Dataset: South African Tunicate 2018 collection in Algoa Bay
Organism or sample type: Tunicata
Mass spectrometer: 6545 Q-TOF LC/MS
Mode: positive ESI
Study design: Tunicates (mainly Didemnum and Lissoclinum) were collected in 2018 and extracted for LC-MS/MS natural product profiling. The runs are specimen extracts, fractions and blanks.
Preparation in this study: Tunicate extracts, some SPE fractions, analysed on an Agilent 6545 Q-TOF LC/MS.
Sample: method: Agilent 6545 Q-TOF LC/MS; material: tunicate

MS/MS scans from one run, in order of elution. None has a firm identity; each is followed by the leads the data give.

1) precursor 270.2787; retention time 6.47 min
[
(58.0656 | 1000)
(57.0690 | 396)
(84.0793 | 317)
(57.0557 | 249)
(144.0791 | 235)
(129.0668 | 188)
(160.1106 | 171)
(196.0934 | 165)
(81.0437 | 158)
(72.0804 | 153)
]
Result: The ion is C17H36NO+. A better scan would help confirm this.

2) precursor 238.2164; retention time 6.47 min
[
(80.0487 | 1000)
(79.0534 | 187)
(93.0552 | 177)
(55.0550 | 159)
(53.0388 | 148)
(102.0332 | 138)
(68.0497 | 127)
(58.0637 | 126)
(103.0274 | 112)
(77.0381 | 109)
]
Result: Ion formula probably C15H28NO+. (p = 0.71)

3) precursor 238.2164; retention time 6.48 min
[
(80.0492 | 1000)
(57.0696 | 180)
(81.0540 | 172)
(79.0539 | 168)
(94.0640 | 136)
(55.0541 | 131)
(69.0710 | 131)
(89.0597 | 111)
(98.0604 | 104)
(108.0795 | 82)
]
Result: The ion is C15H28NO+. A better scan would help confirm this. (p = 0.91)

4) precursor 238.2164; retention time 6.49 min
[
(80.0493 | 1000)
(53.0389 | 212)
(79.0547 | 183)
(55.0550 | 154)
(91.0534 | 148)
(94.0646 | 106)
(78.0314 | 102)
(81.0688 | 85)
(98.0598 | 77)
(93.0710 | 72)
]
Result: Fragment formulas: 80.0493 C5H6N+, 79.0547 C6H7+, 55.0550 C4H7+, 53.0389 C4H5+. Ion C15H28NO+, likely [M+H]+ of C15H27NO; structure open. (p = 0.77)

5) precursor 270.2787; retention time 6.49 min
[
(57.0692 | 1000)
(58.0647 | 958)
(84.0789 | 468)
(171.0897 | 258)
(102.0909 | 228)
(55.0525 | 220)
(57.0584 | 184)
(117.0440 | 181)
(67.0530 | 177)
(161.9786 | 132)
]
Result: Ion C17H36NO+, likely [M+H]+ of C17H35NO; structure open. A better scan would help confirm this. (p = 0.82).
Ranked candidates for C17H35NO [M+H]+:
  4-tridecylmorpholine, CCCCCCCCCCCCCN1CCOCC1 0.27
  4-(10-methyldodecyl)morpholine, CCC(C)CCCCCCCCCN1CCOCC1 0.04
  4-(11-methyldodecyl)morpholine, CC(C)CCCCCCCCCCN1CCOCC1 0.04
  none of these 0.65

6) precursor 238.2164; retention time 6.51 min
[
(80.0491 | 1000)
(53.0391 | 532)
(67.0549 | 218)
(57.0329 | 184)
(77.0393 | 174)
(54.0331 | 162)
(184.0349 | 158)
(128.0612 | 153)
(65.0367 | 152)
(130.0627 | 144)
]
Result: Ion formula probably C15H28NO+. (p = 0.81).
Ranked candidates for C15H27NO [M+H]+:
  11-pyrrol-1-ylundecan-1-ol, OCCCCCCCCCCCn1cccc1 0.13
  none of these 0.87

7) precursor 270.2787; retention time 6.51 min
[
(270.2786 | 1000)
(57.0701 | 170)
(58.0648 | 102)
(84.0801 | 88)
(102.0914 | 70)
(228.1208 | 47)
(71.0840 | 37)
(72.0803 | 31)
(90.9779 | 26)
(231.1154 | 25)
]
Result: The ion is C17H36NO+. A better scan would help confirm this. (p = 0.97)

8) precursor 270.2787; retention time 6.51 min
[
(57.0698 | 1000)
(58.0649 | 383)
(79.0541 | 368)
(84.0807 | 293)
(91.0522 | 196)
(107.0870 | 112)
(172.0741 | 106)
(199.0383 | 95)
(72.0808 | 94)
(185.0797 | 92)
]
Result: Peaks explained: 84.0807 C5H10N+, 79.0541 C6H7+, 58.0649 C3H8N+, 57.0698 C4H9+. Ion C17H36NO+, likely [M+H]+ of C17H35NO; structure open. (p = 0.71)

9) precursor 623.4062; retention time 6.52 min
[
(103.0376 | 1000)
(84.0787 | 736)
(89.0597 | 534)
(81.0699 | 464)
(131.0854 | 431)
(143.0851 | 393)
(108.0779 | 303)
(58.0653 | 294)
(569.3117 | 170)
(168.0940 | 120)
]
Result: Small ions: 131.0854 C10H11+, 89.0597 C4H9O2+, 81.0699 C6H9+. Often a marker: 89.0597 (polyethylene glycol unit); isomers are possible.

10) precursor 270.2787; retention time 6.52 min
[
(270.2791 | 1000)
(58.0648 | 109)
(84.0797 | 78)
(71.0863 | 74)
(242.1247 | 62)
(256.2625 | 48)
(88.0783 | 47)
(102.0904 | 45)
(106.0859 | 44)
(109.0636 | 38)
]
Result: Peaks explained: 256.2625 C16H34NO+, 84.0797 C5H10N+, 71.0863 C5H11+, 58.0648 C3H8N+. Ion C17H36NO+, likely [M+H]+ of C17H35NO; structure open. (p = 0.88).
Ranked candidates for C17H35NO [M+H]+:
  4-tridecylmorpholine, CCCCCCCCCCCCCN1CCOCC1 0.30
  4-(10-methyldodecyl)morpholine, CCC(C)CCCCCCCCCN1CCOCC1 0.05
  4-(11-methyldodecyl)morpholine, CC(C)CCCCCCCCCCN1CCOCC1 0.04
  none of these 0.61

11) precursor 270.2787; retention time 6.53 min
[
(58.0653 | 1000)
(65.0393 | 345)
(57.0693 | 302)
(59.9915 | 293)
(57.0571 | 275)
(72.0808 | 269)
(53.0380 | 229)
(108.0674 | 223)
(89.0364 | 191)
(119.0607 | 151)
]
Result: Ion formula probably C17H36NO+. (p = 0.58)

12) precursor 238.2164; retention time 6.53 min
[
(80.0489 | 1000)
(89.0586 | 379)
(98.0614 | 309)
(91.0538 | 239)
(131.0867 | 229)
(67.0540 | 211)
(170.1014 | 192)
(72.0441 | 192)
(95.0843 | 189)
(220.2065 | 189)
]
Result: Neutral losses: H2O to 220.2065. The ion is C15H28NO+.

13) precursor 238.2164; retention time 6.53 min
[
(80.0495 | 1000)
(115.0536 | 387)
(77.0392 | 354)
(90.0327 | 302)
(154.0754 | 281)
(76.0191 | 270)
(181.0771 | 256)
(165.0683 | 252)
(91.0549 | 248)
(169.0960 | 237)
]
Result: Ion formula probably C15H28NO+.

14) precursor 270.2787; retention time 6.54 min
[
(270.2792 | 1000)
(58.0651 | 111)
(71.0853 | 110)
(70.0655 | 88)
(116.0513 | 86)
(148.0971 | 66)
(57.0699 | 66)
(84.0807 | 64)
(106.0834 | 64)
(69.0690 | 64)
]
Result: The ion is C17H36NO+.

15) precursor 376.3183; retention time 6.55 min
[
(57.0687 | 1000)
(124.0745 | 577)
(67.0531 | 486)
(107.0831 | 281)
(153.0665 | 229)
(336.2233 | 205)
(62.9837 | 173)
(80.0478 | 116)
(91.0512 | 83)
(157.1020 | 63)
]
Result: The ion is C22H43NNaO2+. This ion alone may not settle the call.

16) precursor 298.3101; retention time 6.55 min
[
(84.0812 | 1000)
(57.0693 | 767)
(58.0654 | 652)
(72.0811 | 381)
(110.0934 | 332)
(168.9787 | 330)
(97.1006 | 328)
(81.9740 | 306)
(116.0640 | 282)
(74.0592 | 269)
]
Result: Fragments: 97.1006 C7H13+, 84.0812 C5H10N+, 74.0592 C3H8NO+, 72.0811 C4H10N+, 58.0654 C3H8N+, 57.0693 C4H9+. Ion C19H40NO+, likely [M+H]+ of C19H39NO; structure open. (p = 0.72)

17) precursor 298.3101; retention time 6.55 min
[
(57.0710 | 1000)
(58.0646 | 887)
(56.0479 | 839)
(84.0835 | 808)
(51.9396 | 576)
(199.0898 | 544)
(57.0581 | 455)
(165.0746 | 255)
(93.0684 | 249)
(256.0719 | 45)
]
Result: Ion formula probably C19H40NO+. Much of the strong signal is not assigned to this ion.

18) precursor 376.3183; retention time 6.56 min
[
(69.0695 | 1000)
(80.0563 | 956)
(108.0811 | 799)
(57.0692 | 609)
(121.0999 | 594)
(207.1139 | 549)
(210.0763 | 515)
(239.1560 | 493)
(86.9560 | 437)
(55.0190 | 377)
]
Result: The ion is C22H43NNaO2+. This ion alone may not settle the call. Much of the strong signal is not assigned to this ion.

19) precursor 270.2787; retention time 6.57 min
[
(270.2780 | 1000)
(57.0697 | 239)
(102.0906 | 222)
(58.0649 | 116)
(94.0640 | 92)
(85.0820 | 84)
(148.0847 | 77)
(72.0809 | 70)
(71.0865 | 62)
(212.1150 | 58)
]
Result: Fragment formulas: 102.0906 C5H12NO+, 58.0649 C3H8N+, 57.0697 C4H9+. Ion C17H36NO+, likely [M+H]+ of C17H35NO; structure open. (p = 0.86).
Ranked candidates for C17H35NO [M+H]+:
  4-tridecylmorpholine, CCCCCCCCCCCCCN1CCOCC1 0.14
  none of these 0.86

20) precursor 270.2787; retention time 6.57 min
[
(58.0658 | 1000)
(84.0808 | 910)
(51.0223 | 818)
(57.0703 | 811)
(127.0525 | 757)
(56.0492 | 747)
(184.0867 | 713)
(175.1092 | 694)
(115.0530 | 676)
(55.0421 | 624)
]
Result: Main product ions: 84.0808 C5H10N+, 58.0658 C3H8N+, 51.0223 C4H3+. Ion formula probably C17H36NO+.

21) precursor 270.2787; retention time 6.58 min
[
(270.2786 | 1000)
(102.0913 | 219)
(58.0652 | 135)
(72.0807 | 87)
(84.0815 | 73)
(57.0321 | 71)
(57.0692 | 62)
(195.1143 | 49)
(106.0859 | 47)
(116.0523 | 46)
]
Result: Ion C17H36NO+, likely [M+H]+ of C17H35NO; structure open. (p = 0.76)

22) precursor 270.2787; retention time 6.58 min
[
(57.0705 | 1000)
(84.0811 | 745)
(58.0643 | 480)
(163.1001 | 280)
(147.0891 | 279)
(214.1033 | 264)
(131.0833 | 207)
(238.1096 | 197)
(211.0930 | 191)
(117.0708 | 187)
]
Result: Ion C17H36NO+, likely [M+H]+ of C17H35NO; structure open. (p = 0.73)

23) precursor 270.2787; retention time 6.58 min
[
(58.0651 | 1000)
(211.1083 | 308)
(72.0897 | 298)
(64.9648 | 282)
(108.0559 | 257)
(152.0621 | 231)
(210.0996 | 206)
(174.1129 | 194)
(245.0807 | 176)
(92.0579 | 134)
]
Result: The ion is C17H36NO+. A better scan would help confirm this. Much of the strong signal is not assigned to this ion.

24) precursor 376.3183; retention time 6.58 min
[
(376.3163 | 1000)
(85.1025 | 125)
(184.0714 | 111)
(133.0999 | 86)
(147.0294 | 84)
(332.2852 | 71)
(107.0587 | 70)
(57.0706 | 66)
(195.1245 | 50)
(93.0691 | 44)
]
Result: Small ions: 93.0691 C7H9+, 57.0706 C4H9+.

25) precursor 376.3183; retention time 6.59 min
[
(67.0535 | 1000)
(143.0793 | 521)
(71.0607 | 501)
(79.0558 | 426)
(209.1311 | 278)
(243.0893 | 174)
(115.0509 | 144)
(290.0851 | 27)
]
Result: The ion is C22H43NNaO2+. This ion alone may not settle the call. Much of the strong signal is not assigned to this ion.

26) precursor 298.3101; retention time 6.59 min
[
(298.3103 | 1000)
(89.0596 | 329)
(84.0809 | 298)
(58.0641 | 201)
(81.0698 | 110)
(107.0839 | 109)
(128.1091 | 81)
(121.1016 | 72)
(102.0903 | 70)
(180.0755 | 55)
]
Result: The ion is C19H40NO+. A better scan would help confirm this. (p = 0.97).
Ranked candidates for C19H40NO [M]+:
  dimethyl-(oxiran-2-ylmethyl)-tetradecylazanium, CCCCCCCCCCCCCC[N+](C)(C)CC1CO1 0.12
  none of these 0.88

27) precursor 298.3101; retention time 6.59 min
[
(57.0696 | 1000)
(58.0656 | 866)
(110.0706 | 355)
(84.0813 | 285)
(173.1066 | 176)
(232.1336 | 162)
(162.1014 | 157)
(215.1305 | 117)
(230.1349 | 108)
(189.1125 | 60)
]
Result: Main product ions: 84.0813 C5H10N+, 58.0656 C3H8N+, 57.0696 C4H9+. Ion C19H40NO+, likely [M+H]+ of C19H39NO; structure open. (p = 0.82).
Ranked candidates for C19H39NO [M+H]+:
  Tridemorph, CCCCCCCCCCCCCN1CC(C)OC(C)C1 0.45
  none of these 0.55

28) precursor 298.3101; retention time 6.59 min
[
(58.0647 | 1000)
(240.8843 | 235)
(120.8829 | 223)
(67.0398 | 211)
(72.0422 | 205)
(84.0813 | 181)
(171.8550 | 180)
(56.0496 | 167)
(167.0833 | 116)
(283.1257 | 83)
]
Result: Ion C19H40NO+, likely [M+H]+ of C19H39NO; structure open. (p = 0.78).
Ranked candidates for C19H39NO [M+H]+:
  Tridemorph, CCCCCCCCCCCCCN1CC(C)OC(C)C1 0.17
  none of these 0.83

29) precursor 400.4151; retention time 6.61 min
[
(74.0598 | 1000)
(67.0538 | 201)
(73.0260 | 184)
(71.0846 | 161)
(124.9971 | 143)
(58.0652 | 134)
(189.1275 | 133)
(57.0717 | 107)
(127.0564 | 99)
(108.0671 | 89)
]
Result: Ion formula probably C25H54NO2+. (p = 0.72).
Ranked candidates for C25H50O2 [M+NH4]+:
  Pentacosanoic acid, CCCCCCCCCCCCCCCCCCCCCCCCC(=O)O 0.15
  none of these 0.85

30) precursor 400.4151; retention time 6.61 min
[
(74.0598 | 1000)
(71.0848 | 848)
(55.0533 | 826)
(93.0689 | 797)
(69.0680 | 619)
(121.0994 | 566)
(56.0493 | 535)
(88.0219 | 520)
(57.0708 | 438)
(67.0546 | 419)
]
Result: Fragments: 93.0689 C7H9+, 74.0598 C3H8NO+, 71.0848 C5H11+, 57.0708 C4H9+, 56.0493 C3H6N+, 55.0533 C4H7+. Ion formula probably C25H54NO2+. (p = 0.71).
Ranked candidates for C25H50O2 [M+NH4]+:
  Pentacosanoic acid, CCCCCCCCCCCCCCCCCCCCCCCCC(=O)O 0.30
  none of these 0.70

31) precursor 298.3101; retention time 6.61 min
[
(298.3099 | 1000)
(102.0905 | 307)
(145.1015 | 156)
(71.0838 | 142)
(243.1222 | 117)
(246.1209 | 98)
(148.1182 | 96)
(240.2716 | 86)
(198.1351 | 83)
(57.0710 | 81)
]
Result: Ion C19H40NO+, likely [M+H]+ of C19H39NO; structure open.

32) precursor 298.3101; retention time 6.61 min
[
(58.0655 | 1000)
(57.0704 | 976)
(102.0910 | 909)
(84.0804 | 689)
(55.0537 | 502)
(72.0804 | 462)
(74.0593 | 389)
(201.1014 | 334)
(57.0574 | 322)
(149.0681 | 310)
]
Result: Peaks explained: 102.0910 C5H12NO+, 84.0804 C5H10N+, 58.0655 C3H8N+, 57.0704 C4H9+. Ion formula probably C19H40NO+. (p = 0.87).
Ranked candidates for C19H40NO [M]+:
  dimethyl-(oxiran-2-ylmethyl)-tetradecylazanium, CCCCCCCCCCCCCC[N+](C)(C)CC1CO1 0.30
  none of these 0.70

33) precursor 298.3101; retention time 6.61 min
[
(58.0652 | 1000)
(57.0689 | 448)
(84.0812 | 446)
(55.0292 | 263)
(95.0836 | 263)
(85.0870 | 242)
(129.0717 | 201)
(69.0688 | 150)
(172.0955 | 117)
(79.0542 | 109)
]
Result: Fragment formulas: 84.0812 C5H10N+, 79.0542 C6H7+, 69.0688 C5H9+, 58.0652 C3H8N+, 57.0689 C4H9+. Ion formula probably C19H40NO+. (p = 0.69)

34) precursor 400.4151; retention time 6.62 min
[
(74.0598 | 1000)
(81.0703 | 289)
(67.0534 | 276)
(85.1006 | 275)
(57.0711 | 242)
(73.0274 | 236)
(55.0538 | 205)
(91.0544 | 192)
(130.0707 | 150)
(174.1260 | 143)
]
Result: Assigned ions: 81.0703 C6H9+, 74.0598 C3H8NO+, 67.0534 C5H7+. Ion formula probably C25H54NO2+. (p = 0.71).
Ranked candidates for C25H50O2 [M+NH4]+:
  Pentacosanoic acid, CCCCCCCCCCCCCCCCCCCCCCCCC(=O)O 0.11
  none of these 0.89
